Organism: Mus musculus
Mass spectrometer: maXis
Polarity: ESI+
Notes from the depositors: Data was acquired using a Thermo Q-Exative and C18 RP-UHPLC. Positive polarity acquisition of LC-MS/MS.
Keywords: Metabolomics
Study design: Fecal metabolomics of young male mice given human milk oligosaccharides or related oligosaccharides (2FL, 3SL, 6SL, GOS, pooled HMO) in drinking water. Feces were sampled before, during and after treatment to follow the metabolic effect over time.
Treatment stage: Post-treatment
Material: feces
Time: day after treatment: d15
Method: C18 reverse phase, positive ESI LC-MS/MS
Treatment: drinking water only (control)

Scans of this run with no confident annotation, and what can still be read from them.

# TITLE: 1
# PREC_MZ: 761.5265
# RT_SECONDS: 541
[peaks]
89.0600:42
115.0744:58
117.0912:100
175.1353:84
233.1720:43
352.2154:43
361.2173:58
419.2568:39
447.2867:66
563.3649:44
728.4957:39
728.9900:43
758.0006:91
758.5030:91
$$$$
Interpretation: By mass alone: 89.0600 C4H9O2+. Often a marker: 89.0600 (polyethylene glycol unit); isomers are possible.

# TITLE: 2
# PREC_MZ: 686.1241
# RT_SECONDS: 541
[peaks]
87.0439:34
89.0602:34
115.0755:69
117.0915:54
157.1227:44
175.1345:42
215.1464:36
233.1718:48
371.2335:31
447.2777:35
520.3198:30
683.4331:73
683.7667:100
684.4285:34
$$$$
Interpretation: By mass alone: 157.1227 C9H17O2+, 117.0915 C6H13O2+, 89.0602 C4H9O2+, 87.0439 C4H7O2+. Often a marker: 89.0602 (polyethylene glycol unit); isomers are possible.

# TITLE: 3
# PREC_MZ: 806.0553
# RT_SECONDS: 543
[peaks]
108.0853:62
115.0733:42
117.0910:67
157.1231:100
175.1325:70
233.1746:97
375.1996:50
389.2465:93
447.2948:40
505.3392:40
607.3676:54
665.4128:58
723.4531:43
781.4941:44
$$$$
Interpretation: By mass alone: 157.1231 C9H17O2+.

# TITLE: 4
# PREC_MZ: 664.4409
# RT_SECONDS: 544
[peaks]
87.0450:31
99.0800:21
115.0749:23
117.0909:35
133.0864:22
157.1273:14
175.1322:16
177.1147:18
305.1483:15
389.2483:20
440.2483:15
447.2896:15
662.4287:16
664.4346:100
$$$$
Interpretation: By mass alone: 133.0864 C6H13O3+, 87.0450 C4H7O2+. Often a marker: 133.0864 (polyethylene glycol unit); isomers are possible.

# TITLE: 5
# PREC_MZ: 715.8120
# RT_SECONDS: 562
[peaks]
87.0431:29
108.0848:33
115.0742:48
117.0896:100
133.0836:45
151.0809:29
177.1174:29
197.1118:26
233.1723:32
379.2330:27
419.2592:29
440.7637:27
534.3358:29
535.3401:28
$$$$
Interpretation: By mass alone: 87.0431 C4H7O2+.

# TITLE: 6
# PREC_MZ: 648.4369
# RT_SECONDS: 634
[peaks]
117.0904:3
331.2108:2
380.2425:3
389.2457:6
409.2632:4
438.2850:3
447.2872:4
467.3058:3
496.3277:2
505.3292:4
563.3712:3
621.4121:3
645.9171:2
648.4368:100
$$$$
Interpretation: Ranked ion formulas (unconfirmed): C37H63NO6P+ (84% of fragment height).

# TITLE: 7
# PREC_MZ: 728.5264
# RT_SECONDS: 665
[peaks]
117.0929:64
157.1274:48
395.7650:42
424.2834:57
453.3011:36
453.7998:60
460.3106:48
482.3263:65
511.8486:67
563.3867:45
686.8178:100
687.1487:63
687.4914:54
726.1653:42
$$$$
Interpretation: No confident match or formula.
